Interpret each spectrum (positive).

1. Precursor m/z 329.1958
mz=79.0540 int=4
mz=81.0683 int=2
mz=93.0697 int=27 "C7H9+"
mz=107.0836 int=21
mz=121.0999 int=9 "C9H13+"
mz=149.1311 int=100 "C11H17+ (C6H12O6 lost)"
mz=150.1358 int=11
mz=167.1403 int=4
mz=189.1670 int=2
mz=233.1840 int=2
mz=251.2067 int=3
mz=269.1710 int=3
mz=329.1985 int=6 "C17H29O6+ (precursor)"
What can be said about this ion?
C17H29O6+; most likely C17H28O6 as [M+H]+. No structure assigned. A better scan would help confirm this. Estimated probability 0.88. Elutes at 315 s.

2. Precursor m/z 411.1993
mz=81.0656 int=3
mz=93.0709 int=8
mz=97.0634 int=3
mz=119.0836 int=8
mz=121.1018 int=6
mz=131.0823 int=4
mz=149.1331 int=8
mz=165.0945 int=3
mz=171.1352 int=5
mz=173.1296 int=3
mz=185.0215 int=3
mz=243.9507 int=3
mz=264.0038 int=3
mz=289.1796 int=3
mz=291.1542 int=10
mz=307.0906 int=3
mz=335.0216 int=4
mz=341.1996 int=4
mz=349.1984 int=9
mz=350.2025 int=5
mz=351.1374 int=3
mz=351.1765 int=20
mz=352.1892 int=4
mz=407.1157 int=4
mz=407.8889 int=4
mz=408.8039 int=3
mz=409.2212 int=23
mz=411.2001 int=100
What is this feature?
Best ion formula, uncertain: C19H32NaO8+. Elutes at 309 s.

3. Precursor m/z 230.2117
mz=93.0694 int=1 "C7H9+ (C6H19NO2 lost)"
mz=112.1208 int=1
mz=170.1557 int=3
mz=171.0790 int=2
mz=184.2047 int=6 "C12H26N+ (CH2O2 lost)"
mz=197.1525 int=1
mz=202.2165 int=29 "C12H28NO+ (CO lost)"
mz=203.2192 int=4
mz=212.2175 int=3
mz=230.2104 int=100 "C13H28NO2+ (precursor)"
What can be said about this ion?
C13H28NO2+; most likely C13H27NO2 as [M+H]+. No structure assigned. A better scan would help confirm this. Estimated probability 0.88. Elutes at 309 s.

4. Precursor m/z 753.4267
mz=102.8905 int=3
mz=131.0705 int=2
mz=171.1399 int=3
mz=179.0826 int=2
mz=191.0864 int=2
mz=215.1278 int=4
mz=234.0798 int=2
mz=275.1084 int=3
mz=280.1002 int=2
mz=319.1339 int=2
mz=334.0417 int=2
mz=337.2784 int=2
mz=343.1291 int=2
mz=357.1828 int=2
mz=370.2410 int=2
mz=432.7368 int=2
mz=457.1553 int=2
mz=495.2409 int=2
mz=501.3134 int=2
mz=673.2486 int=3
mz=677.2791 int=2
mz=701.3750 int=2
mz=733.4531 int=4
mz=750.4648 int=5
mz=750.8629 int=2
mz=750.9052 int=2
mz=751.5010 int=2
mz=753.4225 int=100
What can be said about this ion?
Best ion formula, uncertain: C34H66NaO16+. This ion alone may not settle the call. Elutes at 304 s.

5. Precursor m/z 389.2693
mz=115.0515 int=4
mz=121.0989 int=4
mz=123.0811 int=4 "C8H11O+"
mz=133.1002 int=4
mz=143.0894 int=4
mz=145.0999 int=10 "C11H13+"
mz=147.1175 int=24 "C11H15+"
mz=149.1349 int=8
mz=161.1283 int=4
mz=169.1022 int=4
mz=185.1338 int=10
mz=199.1500 int=7
mz=203.1284 int=4 "C10H19O4+ (C14H18 lost)"
mz=211.1494 int=4
mz=213.1657 int=7
mz=214.1693 int=5
mz=223.1480 int=4
mz=307.2451 int=9
mz=325.2525 int=36 "C23H33O+ (CH2O2 + H2O lost)"
mz=326.2559 int=7
mz=327.2588 int=4
mz=335.2341 int=6 "C24H31O+ (3 H2O lost)"
mz=353.2471 int=17 "C24H33O2+ (2 H2O lost)"
mz=354.2503 int=8
mz=371.2573 int=100 "C24H35O3+ (H2O lost)"
mz=372.2610 int=22
mz=387.2346 int=4
mz=389.2679 int=13 "C24H37O4+ (precursor)"
Which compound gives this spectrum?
Tentatively 3,12-Diketocholanic acid, CC(CCC(=O)O)C1CCC2C3CCC4CC(=O)CCC4(C)C3CC(=O)C12C (C24H36O4, [M+H]+). A better scan would help confirm this. Estimated probability 0.52. Elutes at 307 s.
Ranked candidates for C24H36O4 [M+H]+: 3,12-Diketocholanic acid, CC(CCC(=O)O)C1CCC2C3CCC4CC(=O)CCC4(C)C3CC(=O)C12C 0.52; 3,11-Dioxo-5beta-cholan-24-oic Acid, CC(CCC(=O)O)C1CCC2C3CCC4CC(=O)CCC4(C)C3C(=O)CC12C 0.03; 7,12-Dioxo-5beta-cholan-24-oic acid, CC(CCC(=O)O)C1CCC2C3C(=O)CC4CCCCC4(C)C3CC(=O)C12C 0.03; other 0.42

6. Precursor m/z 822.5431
mz=89.0592 int=8 "C4H9O2+ from *CCOCCO"
mz=131.0715 int=2
mz=133.0846 int=6 "C6H13O3+ from *CCOCCOCCO"
mz=133.9657 int=2
mz=171.1384 int=80 "C10H19O2+ from *CCOC(=O)CCCCCCC"
mz=172.1419 int=10
mz=177.1111 int=5 "C8H17O4+ from *CCOCCOCCOCCO"
mz=215.1651 int=2
mz=303.2163 int=2
mz=601.8496 int=2
mz=805.5244 int=5
mz=806.5365 int=4
mz=822.5435 int=100 "C38H80NO17+ (precursor)"
What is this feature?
[M+NH4]+ of C38H76O17, probably CCCCCCCC(=O)OCCOCCOCCOCCOCCOCCOCCOCCOCCOCCOCCOCCOCCOCCOCCO. Class: Fatty Acyls. Estimated probability 0.71. Elutes at 303 s.
Ranked candidates for C38H76O17 [M+NH4]+: CCCCCCCC(=O)OCCOCCOCCOCCOCCOCCOCCOCCOCCOCCOCCOCCOCCOCCOCCO 0.71; CCCCC(CC)C(=O)OCCOCCOCCOCCOCCOCCOCCOCCOCCOCCOCCOCCOCCOCCOCCO 0.04; other 0.25

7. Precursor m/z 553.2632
mz=79.0235 int=4
mz=131.0847 int=5 "C10H11+"
mz=133.1007 int=7 "C10H13+"
mz=144.0928 int=4 "C11H12+•"
mz=147.1187 int=6
mz=170.8805 int=5
mz=171.1360 int=5
mz=173.1330 int=24 "C13H17+"
mz=185.1252 int=4
mz=199.1443 int=5
mz=199.1676 int=4 "C12H23O2+"
mz=214.1765 int=5
mz=227.1239 int=4 "C10H20NaO4+"
mz=229.1576 int=4 "C16H21O+"
mz=243.1411 int=4
mz=255.1195 int=5 "C11H20NaO5+"
mz=314.1768 int=6
mz=356.0732 int=5
mz=373.1986 int=11 "C20H30NaO5+ (C6H12O6 lost)"
mz=380.2590 int=4
mz=433.2222 int=8 "C24H33O7+ (C2H9NaO4 lost)"
mz=434.2241 int=10 "C22H35NaO7+•"
mz=473.2438 int=5
mz=493.2379 int=10 "C24H38NaO9+ (C2H4O2 lost)"
mz=494.2447 int=5 "C24H39NaO9+•"
mz=495.2230 int=10
mz=551.2484 int=6
mz=553.2634 int=100 "C26H42NaO11+ (precursor)"
Which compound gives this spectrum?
Composition C26H42NaO11+; not identified further. A better scan would help confirm this. Estimated probability 0.91. Elutes at 308 s.

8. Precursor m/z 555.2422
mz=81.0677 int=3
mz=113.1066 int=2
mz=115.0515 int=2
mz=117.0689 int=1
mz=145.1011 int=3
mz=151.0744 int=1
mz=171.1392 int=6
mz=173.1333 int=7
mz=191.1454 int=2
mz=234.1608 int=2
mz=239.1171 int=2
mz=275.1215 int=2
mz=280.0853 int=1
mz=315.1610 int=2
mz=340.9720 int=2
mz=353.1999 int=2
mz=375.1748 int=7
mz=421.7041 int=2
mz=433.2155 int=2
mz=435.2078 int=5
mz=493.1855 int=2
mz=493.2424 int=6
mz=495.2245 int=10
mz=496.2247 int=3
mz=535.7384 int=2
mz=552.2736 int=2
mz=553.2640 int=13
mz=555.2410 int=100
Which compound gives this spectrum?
Best ion formula, uncertain: C25H40NaO12+. A better scan would help confirm this. Elutes at 304 s.

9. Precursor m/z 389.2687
mz=107.0844 int=3
mz=109.1012 int=2
mz=123.0792 int=3
mz=133.1016 int=4
mz=145.1029 int=5
mz=147.1167 int=10 "C11H15+"
mz=157.1002 int=3
mz=160.1239 int=3
mz=161.1318 int=2
mz=182.1119 int=3
mz=187.1501 int=2
mz=199.1488 int=4 "C15H19+ (C9H18O4 lost)"
mz=211.1464 int=6 "C16H19+ (C8H18O4 lost)"
mz=245.1463 int=2
mz=307.2398 int=5 "C23H31+ (CH6O4 lost)"
mz=325.2516 int=41 "C23H33O+ (CH2O2 + H2O lost)"
mz=326.2560 int=7
mz=335.2351 int=3
mz=353.2457 int=12 "C24H33O2+ (2 H2O lost)"
mz=354.2527 int=6
mz=371.2572 int=100 "C24H35O3+ (H2O lost)"
mz=372.2617 int=20
mz=389.2682 int=8 "C24H37O4+ (precursor)"
What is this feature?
Tentatively 3,12-Diketocholanic acid, CC(CCC(=O)O)C1CCC2C3CCC4CC(=O)CCC4(C)C3CC(=O)C12C or a related isomer (C24H36O4, [M+H]+). Estimated probability 0.51. Elutes at 308 s.
Ranked candidates for C24H36O4 [M+H]+: 3,12-Diketocholanic acid, CC(CCC(=O)O)C1CCC2C3CCC4CC(=O)CCC4(C)C3CC(=O)C12C 0.32; 7,12-Dioxo-5beta-cholan-24-oic acid, CC(CCC(=O)O)C1CCC2C3C(=O)CC4CCCCC4(C)C3CC(=O)C12C 0.05; other 0.63

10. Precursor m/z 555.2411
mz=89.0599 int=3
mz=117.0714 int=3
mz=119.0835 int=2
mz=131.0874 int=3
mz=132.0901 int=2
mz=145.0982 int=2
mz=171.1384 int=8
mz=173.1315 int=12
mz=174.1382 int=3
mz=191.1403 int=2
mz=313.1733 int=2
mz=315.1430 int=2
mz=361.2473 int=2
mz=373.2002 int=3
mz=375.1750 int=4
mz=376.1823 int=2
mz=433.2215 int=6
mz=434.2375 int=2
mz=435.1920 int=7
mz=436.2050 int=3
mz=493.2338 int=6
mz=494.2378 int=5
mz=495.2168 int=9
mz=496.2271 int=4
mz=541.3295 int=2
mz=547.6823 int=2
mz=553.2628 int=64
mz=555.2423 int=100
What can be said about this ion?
Best ion formula, uncertain: C25H40NaO12+. This ion alone may not settle the call. Elutes at 306 s.

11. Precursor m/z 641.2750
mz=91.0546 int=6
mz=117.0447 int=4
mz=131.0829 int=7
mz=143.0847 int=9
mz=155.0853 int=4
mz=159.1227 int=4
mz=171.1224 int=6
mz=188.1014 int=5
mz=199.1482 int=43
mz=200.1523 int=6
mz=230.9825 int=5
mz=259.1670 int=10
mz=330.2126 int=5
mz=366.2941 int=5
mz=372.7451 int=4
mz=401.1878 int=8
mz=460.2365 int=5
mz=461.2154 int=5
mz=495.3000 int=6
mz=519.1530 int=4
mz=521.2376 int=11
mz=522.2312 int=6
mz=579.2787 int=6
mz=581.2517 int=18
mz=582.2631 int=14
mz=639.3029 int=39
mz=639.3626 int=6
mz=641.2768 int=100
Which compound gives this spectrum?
Mass differences fit C2H4O2 to 581.2517. Fragments with one fitting formula: 159.1227 C6H15N4O+, 155.0853 C12H11+, 143.0847 C11H11+, 117.0447 C7H5N2+, 91.0546 C7H7+. Formula: undetermined. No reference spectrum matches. Elutes at 315 s.

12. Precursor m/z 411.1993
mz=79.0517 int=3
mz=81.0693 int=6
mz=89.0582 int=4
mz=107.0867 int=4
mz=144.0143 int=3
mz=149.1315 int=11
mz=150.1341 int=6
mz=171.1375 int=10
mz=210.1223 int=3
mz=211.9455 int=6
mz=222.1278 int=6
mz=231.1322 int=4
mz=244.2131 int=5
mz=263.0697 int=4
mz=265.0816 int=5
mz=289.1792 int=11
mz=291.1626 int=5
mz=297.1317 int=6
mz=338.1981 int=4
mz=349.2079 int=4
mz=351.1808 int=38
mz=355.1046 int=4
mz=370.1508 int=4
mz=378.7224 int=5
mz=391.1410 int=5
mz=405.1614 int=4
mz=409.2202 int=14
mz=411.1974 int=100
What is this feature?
Best ion formula, uncertain: C19H32NaO8+. Elutes at 306 s.

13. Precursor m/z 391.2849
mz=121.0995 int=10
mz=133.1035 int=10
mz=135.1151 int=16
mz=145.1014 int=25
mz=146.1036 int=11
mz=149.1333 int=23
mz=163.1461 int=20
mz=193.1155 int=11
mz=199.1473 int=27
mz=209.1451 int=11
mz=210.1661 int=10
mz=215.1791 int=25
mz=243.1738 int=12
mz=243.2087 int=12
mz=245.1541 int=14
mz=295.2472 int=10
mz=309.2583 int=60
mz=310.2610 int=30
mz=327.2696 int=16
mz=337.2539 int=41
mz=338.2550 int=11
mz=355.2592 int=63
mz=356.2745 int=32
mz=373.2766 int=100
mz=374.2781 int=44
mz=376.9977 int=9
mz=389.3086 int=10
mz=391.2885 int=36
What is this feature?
Composition C24H39O4+; not identified further. A better scan would help confirm this. Elutes at 304 s.

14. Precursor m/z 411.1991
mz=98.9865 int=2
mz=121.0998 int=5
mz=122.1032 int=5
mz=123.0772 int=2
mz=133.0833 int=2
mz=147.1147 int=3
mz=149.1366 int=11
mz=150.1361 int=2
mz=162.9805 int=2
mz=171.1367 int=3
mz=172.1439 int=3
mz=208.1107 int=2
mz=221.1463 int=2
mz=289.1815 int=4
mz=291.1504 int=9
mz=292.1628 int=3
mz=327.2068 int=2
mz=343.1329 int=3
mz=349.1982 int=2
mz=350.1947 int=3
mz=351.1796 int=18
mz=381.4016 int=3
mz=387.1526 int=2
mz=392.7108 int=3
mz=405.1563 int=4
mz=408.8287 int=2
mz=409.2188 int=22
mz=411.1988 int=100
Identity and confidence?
Best ion formula, uncertain: C19H32NaO8+. Elutes at 308 s.

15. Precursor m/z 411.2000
mz=79.0512 int=3
mz=93.0684 int=3
mz=107.0818 int=3
mz=109.1006 int=2 "C8H13+"
mz=117.0009 int=2
mz=118.9144 int=2
mz=119.0861 int=4 "C9H11+"
mz=149.0385 int=2
mz=149.1312 int=25 "C11H17+"
mz=150.1362 int=2
mz=163.1416 int=2
mz=189.1618 int=2
mz=200.8771 int=2
mz=242.0027 int=2
mz=267.1927 int=2
mz=277.0037 int=1
mz=289.1751 int=5 "C16H26NaO3+ (C3H6O5 lost)"
mz=291.1572 int=4
mz=292.1580 int=2
mz=312.1543 int=1
mz=329.1973 int=2 "C17H29O6+ (C2H3NaO2 lost)"
mz=349.1889 int=3
mz=351.1774 int=18 "C17H28NaO6+ (C2H4O2 lost)"
mz=352.1905 int=2
mz=405.1661 int=2
mz=409.1571 int=3
mz=409.2185 int=43
mz=411.1979 int=100 "C19H32NaO8+ (precursor)"
What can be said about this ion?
C19H32NaO8+; most likely C19H32O8 as [M+Na]+. No structure assigned. Estimated probability 0.88. Elutes at 312 s.

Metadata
Sample origin: Homo sapiens
Acquired on: maXis
Study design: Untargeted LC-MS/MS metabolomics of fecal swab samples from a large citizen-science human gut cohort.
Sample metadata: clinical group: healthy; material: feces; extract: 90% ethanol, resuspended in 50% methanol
Project: AmericanGut3K dataset
MassIVE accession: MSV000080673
